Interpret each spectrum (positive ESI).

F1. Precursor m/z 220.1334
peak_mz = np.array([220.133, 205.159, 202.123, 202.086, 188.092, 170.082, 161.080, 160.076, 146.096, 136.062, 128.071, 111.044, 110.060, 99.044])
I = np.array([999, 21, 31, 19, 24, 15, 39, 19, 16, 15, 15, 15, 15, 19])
label = ["C13H18NO2+ (precursor)", "", "C13H16NO+ (loss of H2O)", "", "", "", "", "C10H10NO+ (loss of C3H8O)", "C10H12N+ (loss of C3H6O2)", "", "C6H10NO2+ (loss of C7H8)", "C6H7O2+", "C6H8NO+", "C5H7O2+"]
ID: Ion formula probably C13H18NO2+. Retention 1.9 min.

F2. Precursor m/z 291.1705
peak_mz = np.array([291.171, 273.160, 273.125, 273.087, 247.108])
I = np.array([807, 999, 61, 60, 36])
label = ["C16H23N2O3+ (precursor)", "C16H21N2O2+ (loss of H2O)", "", "", ""]
ID: Tentatively Procaterol, CCC(NC(C)C)C(O)c1ccc(O)c2nc(O)ccc12 or a related isomer (C16H22N2O3, [M+H]+). Retention 2.0 min.
Candidates for C16H22N2O3 [M+H]+, with the chance of each: 39% Procaterol, CCC(NC(C)C)C(O)c1ccc(O)c2nc(O)ccc12 | 3% CC1CC23NC4CCN2C(=O)CCC32C(CC(=O)C42)C1O (in silico) | 58% none of these

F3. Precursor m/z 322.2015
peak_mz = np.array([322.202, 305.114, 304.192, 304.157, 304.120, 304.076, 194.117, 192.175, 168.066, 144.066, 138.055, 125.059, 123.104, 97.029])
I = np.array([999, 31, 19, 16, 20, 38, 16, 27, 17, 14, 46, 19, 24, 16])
label = ["C18H28NO4+ (precursor)", "", "C18H26NO3+ (loss of H2O)", "", "", "", "C11H16NO2+", "C13H22N+", "C8H10NO3+", "C6H10NO3+", "C7H8NO2+", "C7H9O2+", "", "C5H5O2+"]
ID: Composition C18H28NO4+; not identified further. This scan alone may not settle the call. Retention 1.8 min.

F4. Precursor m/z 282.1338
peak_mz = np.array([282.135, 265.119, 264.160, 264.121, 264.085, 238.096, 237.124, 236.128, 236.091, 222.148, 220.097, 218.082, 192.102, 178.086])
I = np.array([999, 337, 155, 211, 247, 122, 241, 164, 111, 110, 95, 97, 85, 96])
label = ["C14H20NO5+ (precursor)", "", "", "", "", "", "", "C13H18NO3+ (loss of CH2O2)", "C12H14NO4+ (loss of C2H6O)", "", "C12H14NO3+ (loss of C2H6O2)", "C12H12NO3+ (loss of C2H8O2)", "C11H14NO2+ (loss of C3H6O3)", "C10H12NO2+"]
ID: C14H20NO5+; most likely C14H19NO5 as [M+H]+. No structure assigned. Retention 2.1 min.

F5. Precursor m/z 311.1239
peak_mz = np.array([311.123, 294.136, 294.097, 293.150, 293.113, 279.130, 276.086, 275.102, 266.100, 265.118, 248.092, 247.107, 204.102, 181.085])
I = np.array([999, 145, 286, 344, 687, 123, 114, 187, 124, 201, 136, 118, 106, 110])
label = ["C14H19N2O6+ (precursor)", "", "C14H16NO6+ (loss of NH3)", "", "C14H17N2O5+ (loss of H2O)", "", "", "", "", "C13H17N2O4+ (loss of CH2O2)", "C13H14NO4+ (loss of CH5NO2)", "C13H15N2O3+ (loss of CH2O2 + H2O)", "C12H14NO2+", "C10H13O3+"]
ID: C14H19N2O6+; most likely C14H18N2O6 as [M+H]+. No structure assigned. Retention 2.1 min.

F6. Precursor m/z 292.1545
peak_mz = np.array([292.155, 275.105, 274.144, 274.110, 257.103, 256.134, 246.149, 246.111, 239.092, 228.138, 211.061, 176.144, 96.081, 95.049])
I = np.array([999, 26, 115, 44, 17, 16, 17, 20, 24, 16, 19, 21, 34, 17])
label = ["C16H22NO4+ (precursor)", "", "C16H20NO3+ (loss of H2O)", "", "", "C16H18NO2+ (loss of 2 H2O)", "C15H20NO2+ (loss of CH2O2)", "", "", "C15H18NO+ (loss of CH2O2 + H2O)", "", "C12H18N+", "C6H10N+", "C6H7O+"]
ID: C16H22NO4+; most likely C16H21NO4 as [M+H]+. No structure assigned. Retention 2.2 min.
Candidates for C16H21NO4 [M+H]+, with the chance of each: 10% O=C1CC2CC3C(=O)C4(O)N5CCCC13C4(C2)C(O)CC5 | 90% none of these

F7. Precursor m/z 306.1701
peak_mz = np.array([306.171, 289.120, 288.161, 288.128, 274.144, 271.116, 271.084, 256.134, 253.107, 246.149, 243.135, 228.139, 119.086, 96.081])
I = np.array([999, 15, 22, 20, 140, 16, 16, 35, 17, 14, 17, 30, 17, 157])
label = ["C17H24NO4+ (precursor)", "", "", "", "C16H20NO3+ (loss of CH4O)", "", "", "C16H18NO2+ (loss of CH6O2)", "", "C15H20NO2+ (loss of C2H4O2)", "", "C15H18NO+ (loss of C2H6O3)", "C9H11+", "C6H10N+"]
ID: Tentatively COC1CC=C2CCN3CCCC4(O)COC(=O)C=C4C23C1 or a related isomer (C17H23NO4, [M+H]+). Retention 2.2 min.
Candidates for C17H23NO4 [M+H]+, with the chance of each: 19% COC1CC=C2CCN3CCCC4(O)COC(=O)C=C4C23C1 | 81% none of these

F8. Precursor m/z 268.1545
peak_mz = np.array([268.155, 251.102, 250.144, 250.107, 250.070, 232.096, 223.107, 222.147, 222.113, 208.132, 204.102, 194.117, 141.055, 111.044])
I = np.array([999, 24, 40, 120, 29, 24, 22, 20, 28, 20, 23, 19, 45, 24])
label = ["C14H22NO4+ (precursor)", "", "C14H20NO3+ (loss of H2O)", "", "", "", "", "", "C12H16NO3+ (loss of C2H6O)", "C12H18NO2+ (loss of C2H4O2)", "C12H14NO2+ (loss of C2H8O2)", "C11H16NO2+ (loss of C3H6O2)", "C7H9O3+", "C6H7O2+"]
ID: C14H22NO4+; most likely C14H21NO4 as [M+H]+. No structure assigned. Retention 1.8 min.

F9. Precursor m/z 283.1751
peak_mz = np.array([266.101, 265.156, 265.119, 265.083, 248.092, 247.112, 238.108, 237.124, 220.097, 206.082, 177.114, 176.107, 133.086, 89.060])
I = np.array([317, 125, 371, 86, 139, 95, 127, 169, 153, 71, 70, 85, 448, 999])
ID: By mass alone: 133.086 C6H13O3+, 89.060 C4H9O2+. Commonly read as 133.086 (polyethylene glycol unit), 89.060 (polyethylene glycol unit), though other structures fit. Retention 2.1 min.

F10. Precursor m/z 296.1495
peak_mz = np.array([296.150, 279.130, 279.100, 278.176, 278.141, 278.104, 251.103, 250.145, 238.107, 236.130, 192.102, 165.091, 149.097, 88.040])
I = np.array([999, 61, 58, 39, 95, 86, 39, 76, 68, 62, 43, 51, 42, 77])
label = ["C15H22NO5+ (precursor)", "", "", "", "", "", "", "C14H20NO3+ (loss of CH2O2)", "C12H16NO4+ (loss of C3H6O)", "", "C11H14NO2+", "C10H13O2+", "C10H13O+", "C3H6NO2+"]
ID: C15H22NO5+; most likely C15H21NO5 as [M+H]+. No structure assigned. Retention 1.8 min.

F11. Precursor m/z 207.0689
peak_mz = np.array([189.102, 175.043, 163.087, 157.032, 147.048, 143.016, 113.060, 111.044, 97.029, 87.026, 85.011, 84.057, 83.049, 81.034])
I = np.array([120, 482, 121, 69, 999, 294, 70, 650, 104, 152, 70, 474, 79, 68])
label = ["", "C7H11O3S+ (loss of CH4O)", "", "C7H9O2S+ (loss of CH6O2)", "C6H11O2S+ (loss of C2H4O2)", "C6H7O2S+ (loss of C2H8O2)", "C6H9O2+ (loss of C2H6O2S)", "C6H7O2+ (loss of C2H8O2S)", "C5H5O2+", "C4H7S+", "C4H5S+", "", "C5H7O+", "C5H5O+"]
ID: C8H15O4S+; most likely C8H14O4S as [M+H]+. No structure assigned. Retention 2.2 min.

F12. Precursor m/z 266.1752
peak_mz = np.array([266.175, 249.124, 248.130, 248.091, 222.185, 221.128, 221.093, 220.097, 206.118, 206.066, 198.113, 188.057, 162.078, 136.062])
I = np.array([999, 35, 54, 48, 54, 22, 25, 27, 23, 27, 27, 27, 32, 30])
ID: Composition C15H24NO3+; not identified further. This scan alone may not settle the call. Retention 2.1 min.

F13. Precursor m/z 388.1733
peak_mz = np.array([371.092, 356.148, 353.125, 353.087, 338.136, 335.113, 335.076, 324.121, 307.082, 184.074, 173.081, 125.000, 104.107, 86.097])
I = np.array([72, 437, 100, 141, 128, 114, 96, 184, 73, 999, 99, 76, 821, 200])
label = ["", "C13H27NO8P+ (loss of CH4O)", "", "", "C13H25NO7P+ (loss of CH6O2)", "", "", "C12H23NO7P+ (loss of C2H8O2)", "", "C5H15NO4P+", "C8H13O4+", "C2H6O4P+", "C5H14NO+", "C5H12N+"]
ID: C14H31NO9P+; most likely C14H30NO9P as [M+H]+. No structure assigned. Retention 1.8 min.

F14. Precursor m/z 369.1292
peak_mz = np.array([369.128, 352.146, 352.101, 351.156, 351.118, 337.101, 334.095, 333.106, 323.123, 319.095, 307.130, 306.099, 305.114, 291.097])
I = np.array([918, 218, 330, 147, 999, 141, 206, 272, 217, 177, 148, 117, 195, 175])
label = ["C16H21N2O8+ (precursor)", "", "", "", "C16H19N2O7+ (loss of H2O)", "", "", "", "C15H19N2O6+ (loss of CH2O2)", "", "C15H19N2O5+ (loss of CH2O3)", "", "C15H17N2O5+ (loss of CH2O2 + H2O)", "C14H15N2O5+ (loss of C2H6O3)"]
ID: Composition C16H21N2O8+; not identified further. This scan alone may not settle the call. Retention 2.0 min.

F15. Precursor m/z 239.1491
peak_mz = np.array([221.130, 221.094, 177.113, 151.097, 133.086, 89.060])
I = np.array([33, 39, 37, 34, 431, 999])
label = ["", "", "", "", "C6H13O3+", "C4H9O2+"]
ID: Likely pentaethylene glycol, OCCOCCOCCOCCOCCO (C10H22O6, [M+H]+). Retention 1.9 min.
Candidates for C10H22O6 [M+H]+, with the chance of each: 84% pentaethylene glycol, OCCOCCOCCOCCOCCO | 16% none of these

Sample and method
Source given for the study: Ocean Environmental Samples
Acquired on: Q Exactive
Study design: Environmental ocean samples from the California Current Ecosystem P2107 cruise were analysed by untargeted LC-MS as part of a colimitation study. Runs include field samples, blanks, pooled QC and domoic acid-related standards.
Sample metadata: method: Q Exactive
Project: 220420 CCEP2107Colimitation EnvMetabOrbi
Keywords: Ocean
